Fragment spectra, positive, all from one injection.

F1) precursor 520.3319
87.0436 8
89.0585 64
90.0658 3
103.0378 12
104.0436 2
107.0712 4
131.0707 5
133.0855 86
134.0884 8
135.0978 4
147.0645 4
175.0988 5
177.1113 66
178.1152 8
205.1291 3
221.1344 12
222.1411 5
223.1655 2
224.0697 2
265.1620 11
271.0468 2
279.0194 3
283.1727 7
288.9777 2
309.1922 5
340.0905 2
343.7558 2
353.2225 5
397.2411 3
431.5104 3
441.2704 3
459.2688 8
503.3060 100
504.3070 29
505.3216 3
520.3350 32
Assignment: Tentatively undecaethylene glycol, OCCOCCOCCOCCOCCOCCOCCOCCOCCOCCOCCO (C22H46O12, [M+NH4]+). Likely class: Organooxygen compounds. Estimated probability 0.54. Retention 1.8 min.
Ranked candidates for C22H46O12 [M+NH4]+: undecaethylene glycol, OCCOCCOCCOCCOCCOCCOCCOCCOCCOCCOCCO, p=54%; not listed, p=46%
Peak formulas, by exact mass: 87.0436 C4H7O2+; 89.0585 C4H9O2+; 103.0378 C4H7O3+; 131.0707 C6H11O3+; 133.0855 C6H13O3+; 177.1113 C8H17O4+; 503.3060 C22H47O12+; 520.3350 precursor

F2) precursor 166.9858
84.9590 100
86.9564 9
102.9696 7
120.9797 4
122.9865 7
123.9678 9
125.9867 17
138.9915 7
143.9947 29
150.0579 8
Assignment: Reads as inorganic or metal-containing ion. This scan alone may not settle the call. Estimated probability 0.72. Retention 1.9 min.

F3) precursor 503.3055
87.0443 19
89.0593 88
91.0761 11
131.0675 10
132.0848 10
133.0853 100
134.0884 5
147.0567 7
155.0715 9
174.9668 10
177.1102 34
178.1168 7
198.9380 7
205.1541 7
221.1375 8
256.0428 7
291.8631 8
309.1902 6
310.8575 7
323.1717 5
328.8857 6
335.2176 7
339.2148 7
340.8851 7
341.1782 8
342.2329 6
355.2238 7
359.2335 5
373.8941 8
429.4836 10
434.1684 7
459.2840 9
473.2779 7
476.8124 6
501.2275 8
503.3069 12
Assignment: [M+H]+ of C22H46O12, probably undecaethylene glycol, OCCOCCOCCOCCOCCOCCOCCOCCOCCOCCOCCO. Likely class: Organooxygen compounds. This scan alone may not settle the call. Estimated probability 0.78. Retention 2.2 min.
Ranked candidates for C22H46O12 [M+H]+: undecaethylene glycol, OCCOCCOCCOCCOCCOCCOCCOCCOCCOCCOCCO, p=78%; not listed, p=22%
Peak formulas, by exact mass: 87.0443 C4H7O2+; 89.0593 C4H9O2+ (*CCOCCO); 91.0761 C4H11O2+ (*CCOCCO); 133.0853 C6H13O3+ (*CCOCCOCCO); 221.1375 C10H21O5+ (*CCOCCOCCOCCOCCO); 309.1902 C14H29O7+ (*CCOCCOCCOCCOCCOCCOCCO); 339.2148 C19H31O5+; 341.1782 C14H29O9+; 503.3069 precursor

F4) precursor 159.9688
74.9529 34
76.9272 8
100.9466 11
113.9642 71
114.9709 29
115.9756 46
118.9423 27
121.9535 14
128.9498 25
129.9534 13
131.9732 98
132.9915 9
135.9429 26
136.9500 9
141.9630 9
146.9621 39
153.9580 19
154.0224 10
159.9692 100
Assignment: Reads as inorganic or metal-containing ion. Estimated probability 0.80. Retention 2.3 min.

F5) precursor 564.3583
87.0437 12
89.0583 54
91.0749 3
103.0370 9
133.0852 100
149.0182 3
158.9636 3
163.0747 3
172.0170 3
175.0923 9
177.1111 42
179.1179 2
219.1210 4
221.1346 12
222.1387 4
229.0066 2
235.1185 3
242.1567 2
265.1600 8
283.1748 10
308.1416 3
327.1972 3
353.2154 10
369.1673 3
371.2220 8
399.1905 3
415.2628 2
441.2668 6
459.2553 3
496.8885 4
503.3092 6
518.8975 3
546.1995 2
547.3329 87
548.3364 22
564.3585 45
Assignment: [M+NH4]+ of C24H50O13, probably dodecaethylene glycol, OCCOCCOCCOCCOCCOCCOCCOCCOCCOCCOCCOCCO. Likely class: Organooxygen compounds. Estimated probability 0.76. Retention 2.4 min.
Ranked candidates for C24H50O13 [M+NH4]+: dodecaethylene glycol, OCCOCCOCCOCCOCCOCCOCCOCCOCCOCCOCCOCCO, p=76%; not listed, p=24%
Peak formulas, by exact mass: 87.0437 C4H7O2+; 133.0852 C6H13O3+ (*CCOCCOCCO); 177.1111 C8H17O4+ (*CCOCCOCCOCCO); 219.1210 C10H19O5+; 283.1748 C12H27O7+ (*OCCOCCOCCOCCOCCOCCO); 547.3329 C24H51O13+

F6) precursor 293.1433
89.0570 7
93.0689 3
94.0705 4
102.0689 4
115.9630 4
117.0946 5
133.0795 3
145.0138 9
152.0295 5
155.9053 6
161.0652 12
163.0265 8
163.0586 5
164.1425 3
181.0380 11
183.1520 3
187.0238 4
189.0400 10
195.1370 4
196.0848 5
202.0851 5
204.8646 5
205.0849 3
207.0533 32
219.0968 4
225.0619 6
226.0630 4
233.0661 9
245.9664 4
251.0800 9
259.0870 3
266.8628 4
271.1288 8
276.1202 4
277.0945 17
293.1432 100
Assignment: Fragments with one fitting formula: 164.1425 C11H18N+, 93.0689 C7H9+. Formula: undetermined. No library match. Retention 2.5 min.

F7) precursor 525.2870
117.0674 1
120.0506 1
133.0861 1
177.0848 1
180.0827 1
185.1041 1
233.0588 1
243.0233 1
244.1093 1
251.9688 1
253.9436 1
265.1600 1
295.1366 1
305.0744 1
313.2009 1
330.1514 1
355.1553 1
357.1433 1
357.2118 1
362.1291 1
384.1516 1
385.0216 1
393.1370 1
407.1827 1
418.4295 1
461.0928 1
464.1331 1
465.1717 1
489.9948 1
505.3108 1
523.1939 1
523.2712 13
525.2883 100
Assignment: Best ion formula, uncertain: C22H46NaO12+. This ion alone may not settle the call. Retention 2.5 min.

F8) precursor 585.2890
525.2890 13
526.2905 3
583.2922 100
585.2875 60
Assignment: Composition C24H50KO13+; not identified further. This ion alone may not settle the call. Some main peaks are unassigned, so the spectrum may be mixed. Retention 2.5 min.

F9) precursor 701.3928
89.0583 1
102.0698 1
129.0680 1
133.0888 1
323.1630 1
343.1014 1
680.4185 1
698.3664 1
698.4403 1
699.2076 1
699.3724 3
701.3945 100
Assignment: Composition C30H62NaO16+; not identified further. This ion alone may not settle the call. Retention 2.7 min.

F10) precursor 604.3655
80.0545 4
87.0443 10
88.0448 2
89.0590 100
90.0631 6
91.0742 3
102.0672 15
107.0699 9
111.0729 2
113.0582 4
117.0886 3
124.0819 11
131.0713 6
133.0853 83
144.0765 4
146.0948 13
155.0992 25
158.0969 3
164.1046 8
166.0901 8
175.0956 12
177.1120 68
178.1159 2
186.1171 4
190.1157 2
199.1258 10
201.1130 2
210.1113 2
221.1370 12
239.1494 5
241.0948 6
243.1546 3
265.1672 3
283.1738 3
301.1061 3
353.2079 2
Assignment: Fragments with one fitting formula: 107.0699 C4H11O3+, 89.0590 C4H9O2+, 87.0443 C4H7O2+. Formula: undetermined. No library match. Retention 2.8 min.

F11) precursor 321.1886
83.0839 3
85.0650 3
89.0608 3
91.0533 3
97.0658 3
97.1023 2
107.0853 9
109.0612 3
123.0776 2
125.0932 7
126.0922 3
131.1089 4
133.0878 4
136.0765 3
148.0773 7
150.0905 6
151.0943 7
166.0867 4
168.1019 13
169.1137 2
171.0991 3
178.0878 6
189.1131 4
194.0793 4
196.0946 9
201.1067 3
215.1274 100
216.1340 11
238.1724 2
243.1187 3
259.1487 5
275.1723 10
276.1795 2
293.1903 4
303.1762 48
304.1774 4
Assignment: C15H29O7+; most likely C15H28O7 as [M+H]+. No structure assigned. This scan alone may not settle the call. Estimated probability 0.86. Retention 2.8 min.
Ranked candidates for C15H28O7 [M+H]+: O=C(O)CCCCCCCC(=O)OCCOCCOCCO (in silico), p=16%; not listed, p=84%
Peak formulas, by exact mass: 107.0853 C8H11+; 215.1274 C11H19O4+

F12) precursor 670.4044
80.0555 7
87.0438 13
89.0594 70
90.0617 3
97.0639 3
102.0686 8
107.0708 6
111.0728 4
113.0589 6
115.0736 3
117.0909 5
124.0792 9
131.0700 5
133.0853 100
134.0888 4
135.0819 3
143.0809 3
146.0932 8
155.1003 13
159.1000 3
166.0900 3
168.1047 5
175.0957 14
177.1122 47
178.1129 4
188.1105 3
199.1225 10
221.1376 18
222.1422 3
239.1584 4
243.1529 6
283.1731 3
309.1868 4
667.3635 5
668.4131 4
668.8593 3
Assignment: Fragments with one fitting formula: 117.0909 C6H13O2+, 107.0708 C4H11O3+, 89.0594 C4H9O2+, 87.0438 C4H7O2+. Formula: undetermined. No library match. Retention 2.8 min.

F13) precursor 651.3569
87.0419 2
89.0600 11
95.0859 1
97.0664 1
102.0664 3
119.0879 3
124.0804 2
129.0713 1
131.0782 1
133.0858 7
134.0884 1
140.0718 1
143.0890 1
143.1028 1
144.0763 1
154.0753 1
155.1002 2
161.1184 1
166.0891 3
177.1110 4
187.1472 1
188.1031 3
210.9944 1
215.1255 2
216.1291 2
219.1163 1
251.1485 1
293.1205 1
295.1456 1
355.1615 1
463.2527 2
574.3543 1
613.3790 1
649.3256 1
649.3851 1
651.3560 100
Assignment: C29H56NaO14+; most likely C29H56O14 as [M+Na]+. No structure assigned. This ion alone may not settle the call. Estimated probability 0.89. Retention 3.0 min.
Peak formulas, by exact mass: 89.0600 C4H9O2+; 95.0859 C7H11+; 133.0858 C6H13O3+; 177.1110 C8H17O4+; 187.1472 C14H19+; 215.1255 C9H20NaO4+; 219.1163 C17H15+; 251.1485 C11H23O6+; 293.1205 C10H22NaO8+; 463.2527 C22H39O10+; 651.3560 precursor

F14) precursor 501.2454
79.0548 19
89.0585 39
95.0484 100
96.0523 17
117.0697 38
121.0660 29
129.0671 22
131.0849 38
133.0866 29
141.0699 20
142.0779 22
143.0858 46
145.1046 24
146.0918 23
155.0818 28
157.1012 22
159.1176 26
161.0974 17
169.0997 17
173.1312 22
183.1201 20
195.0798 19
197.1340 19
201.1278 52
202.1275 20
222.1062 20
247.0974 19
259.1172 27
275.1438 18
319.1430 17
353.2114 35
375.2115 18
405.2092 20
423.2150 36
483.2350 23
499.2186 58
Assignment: Mass differences fit H2O to 483.2350. Fragments with one fitting formula: 173.1312 C13H17+, 157.1012 C12H13+, 146.0918 C5H12N3O2+, 143.0858 C11H11+, 141.0699 C11H9+, 131.0849 C10H11+, 117.0697 C9H9+, 79.0548 C6H7+. Formula: undetermined. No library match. Retention 3.2 min.

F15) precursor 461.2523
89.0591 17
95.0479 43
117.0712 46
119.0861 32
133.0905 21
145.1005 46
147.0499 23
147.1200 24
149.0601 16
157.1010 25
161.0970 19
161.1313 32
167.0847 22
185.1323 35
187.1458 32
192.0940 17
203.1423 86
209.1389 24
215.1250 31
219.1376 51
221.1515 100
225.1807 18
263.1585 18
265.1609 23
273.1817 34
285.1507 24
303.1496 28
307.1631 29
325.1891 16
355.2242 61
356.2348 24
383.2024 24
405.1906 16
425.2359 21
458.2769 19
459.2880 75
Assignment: Best ion formula, uncertain: C26H37O7+. This scan alone may not settle the call. Retention 3.3 min.

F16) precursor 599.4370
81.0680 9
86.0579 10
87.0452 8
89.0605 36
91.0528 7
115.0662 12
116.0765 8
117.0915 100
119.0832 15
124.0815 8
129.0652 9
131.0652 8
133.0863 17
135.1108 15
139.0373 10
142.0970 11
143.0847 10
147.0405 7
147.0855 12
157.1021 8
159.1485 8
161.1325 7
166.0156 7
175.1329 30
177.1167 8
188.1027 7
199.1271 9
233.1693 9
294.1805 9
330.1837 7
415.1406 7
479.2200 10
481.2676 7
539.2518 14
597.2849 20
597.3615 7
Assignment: [M+H]+ of C30H62O11; a weak lead is PPG (10), CC(O)COC(C)COC(C)COC(C)COC(C)COC(C)COC(C)COC(C)COC(C)COC(C)CO or something close to it. Estimated probability 0.57. Retention 3.4 min.
Ranked candidates for C30H62O11 [M+H]+: PPG (10), CC(O)COC(C)COC(C)COC(C)COC(C)COC(C)COC(C)COC(C)COC(C)COC(C)CO, p=32%; CCCCCCCCCCOCCOCCOCCOCCOCCOCCOCCOCCOCCOCCO, p=6%; CC(O)COC(C)COC(C)COC(C)COC(C)COCC(C)OCC(C)OCC(C)OCC(C)OCC(C)O, p=5%; not listed, p=57%
Peak formulas, by exact mass: 117.0915 C6H13O2+; 133.0863 C6H13O3+; 143.0847 C11H11+; 161.1325 C12H17+; 175.1329 C9H19O3+

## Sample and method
Sample origin: Homo sapiens
MS platform: maXis
Preparation in this study: Fecal samples extracted with ethanol; C18 reversed-phase UPLC on a Bruker maXis Impact, positive-mode LC-MS/MS.
Study design: Fecal samples from American Gut Project participants, a subset chosen for high or low plant consumption.
This injection: extract: ethanol; material: feces; method: C18 RP-UPLC, Bruker maXis Impact, positive mode
Title: AGP high/low plant consumption subset
MassIVE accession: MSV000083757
